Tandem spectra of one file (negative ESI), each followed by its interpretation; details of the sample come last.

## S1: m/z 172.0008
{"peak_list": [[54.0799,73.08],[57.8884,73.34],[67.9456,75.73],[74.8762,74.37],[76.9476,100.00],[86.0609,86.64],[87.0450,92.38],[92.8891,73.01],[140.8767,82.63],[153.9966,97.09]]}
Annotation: Likely inorganic or metal-containing ion. This scan alone may not settle the call. (p = 0.78). Retention 360 s. Energy setting: 25.

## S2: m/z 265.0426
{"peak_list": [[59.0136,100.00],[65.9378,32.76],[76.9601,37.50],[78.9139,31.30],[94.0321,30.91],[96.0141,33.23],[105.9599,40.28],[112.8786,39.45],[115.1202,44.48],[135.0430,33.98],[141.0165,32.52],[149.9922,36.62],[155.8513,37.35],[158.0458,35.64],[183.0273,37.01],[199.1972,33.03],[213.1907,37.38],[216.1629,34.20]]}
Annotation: Likely inorganic or metal-containing ion. This scan alone may not settle the call. (p = 0.78). Retention 359 s. Energy setting: 20.

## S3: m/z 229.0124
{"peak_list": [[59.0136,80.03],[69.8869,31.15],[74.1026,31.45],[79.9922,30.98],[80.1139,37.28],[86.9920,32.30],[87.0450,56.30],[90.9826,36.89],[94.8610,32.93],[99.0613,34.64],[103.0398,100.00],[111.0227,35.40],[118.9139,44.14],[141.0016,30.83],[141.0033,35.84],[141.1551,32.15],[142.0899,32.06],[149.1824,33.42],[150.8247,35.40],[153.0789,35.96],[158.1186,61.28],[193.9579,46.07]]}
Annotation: Ion formula probably C5H10O8P-. This scan alone may not settle the call. Much of the strong signal is not assigned to this ion. Retention 358 s. Energy setting: 30.

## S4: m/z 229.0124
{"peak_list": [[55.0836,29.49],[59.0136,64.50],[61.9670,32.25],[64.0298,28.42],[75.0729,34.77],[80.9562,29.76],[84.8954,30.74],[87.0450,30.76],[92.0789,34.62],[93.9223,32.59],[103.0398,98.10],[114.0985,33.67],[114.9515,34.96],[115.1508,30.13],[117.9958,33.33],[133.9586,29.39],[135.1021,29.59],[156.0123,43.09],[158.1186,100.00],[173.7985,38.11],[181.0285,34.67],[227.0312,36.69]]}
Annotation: Ion formula C5H10O8P-; adduct and structure open. This scan alone may not settle the call. Much of the strong signal is not assigned to this ion. Retention 360 s. Energy setting: 30.

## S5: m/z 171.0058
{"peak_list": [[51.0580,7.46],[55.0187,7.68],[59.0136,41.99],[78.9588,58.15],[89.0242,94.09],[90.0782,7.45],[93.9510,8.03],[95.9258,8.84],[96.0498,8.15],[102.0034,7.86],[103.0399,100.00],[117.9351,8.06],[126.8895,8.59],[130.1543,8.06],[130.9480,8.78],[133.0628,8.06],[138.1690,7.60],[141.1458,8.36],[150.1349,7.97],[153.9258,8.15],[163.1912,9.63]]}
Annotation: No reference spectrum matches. Formula: undetermined. Retention 361 s. Energy setting: 25.

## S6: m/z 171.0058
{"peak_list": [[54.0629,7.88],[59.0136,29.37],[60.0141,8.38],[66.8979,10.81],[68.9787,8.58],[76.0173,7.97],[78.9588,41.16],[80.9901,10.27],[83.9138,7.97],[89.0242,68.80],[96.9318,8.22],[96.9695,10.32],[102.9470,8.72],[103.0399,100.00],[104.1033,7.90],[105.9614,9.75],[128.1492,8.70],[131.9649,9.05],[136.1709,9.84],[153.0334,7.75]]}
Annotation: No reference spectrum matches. Formula: undetermined. Retention 359 s. Energy setting: 25.

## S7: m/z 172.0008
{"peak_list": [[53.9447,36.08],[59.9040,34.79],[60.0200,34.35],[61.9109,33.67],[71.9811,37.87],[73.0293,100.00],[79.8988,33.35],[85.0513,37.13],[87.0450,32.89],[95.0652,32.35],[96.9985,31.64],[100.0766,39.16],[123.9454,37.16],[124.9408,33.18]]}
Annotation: Likely inorganic or metal-containing ion. This scan alone may not settle the call. (p = 0.78). Retention 358 s. Energy setting: 25.

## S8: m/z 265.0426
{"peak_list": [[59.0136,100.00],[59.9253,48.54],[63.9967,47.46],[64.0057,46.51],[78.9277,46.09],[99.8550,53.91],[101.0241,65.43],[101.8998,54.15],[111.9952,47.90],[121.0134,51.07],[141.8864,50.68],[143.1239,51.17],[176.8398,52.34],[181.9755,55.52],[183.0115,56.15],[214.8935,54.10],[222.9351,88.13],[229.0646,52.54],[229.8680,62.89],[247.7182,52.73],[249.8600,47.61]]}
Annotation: Likely inorganic or metal-containing ion. This scan alone may not settle the call. (p = 0.78). Retention 361 s. Energy setting: 20.

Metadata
MS platform: Thermo Scientific Orbitrap Fusion
Study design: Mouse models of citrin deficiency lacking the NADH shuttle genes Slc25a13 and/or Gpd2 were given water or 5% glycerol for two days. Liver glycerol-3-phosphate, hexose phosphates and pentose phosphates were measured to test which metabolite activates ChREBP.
Sample metadata: run type: blank
Study: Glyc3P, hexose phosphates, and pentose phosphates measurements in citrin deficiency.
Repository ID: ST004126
